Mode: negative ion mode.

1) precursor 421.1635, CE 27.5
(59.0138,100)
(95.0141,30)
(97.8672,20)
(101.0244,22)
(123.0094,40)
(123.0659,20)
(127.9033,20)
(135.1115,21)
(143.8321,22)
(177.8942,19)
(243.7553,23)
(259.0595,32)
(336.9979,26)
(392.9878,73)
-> Low-mass fragments fit 101.0244 C4H5O3-, 95.0141 C5H3O2-, 59.0138 C2H3O2-. No confident formula. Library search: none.

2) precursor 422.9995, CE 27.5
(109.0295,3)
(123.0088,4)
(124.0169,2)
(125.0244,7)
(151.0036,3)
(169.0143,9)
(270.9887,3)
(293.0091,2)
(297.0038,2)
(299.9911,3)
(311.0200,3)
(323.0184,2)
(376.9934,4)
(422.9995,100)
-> Ion formula probably C20H7O11-.

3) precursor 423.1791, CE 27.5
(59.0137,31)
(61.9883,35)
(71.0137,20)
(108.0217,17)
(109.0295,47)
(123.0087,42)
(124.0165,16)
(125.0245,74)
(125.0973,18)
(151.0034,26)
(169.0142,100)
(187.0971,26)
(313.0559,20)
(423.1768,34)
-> Low-mass fragments fit 125.0973 C8H13O-, 125.0245 C6H5O3-, 109.0295 C6H5O2-, 71.0137 C3H3O2-, 59.0137 C2H3O2-. No confident formula. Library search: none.

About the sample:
Study organism: Bergenia purpurascens
Acquired on: Q Exactive
Study: Reference metabolome of Bergenia purpurascens, several tissues, redundant spectra removed
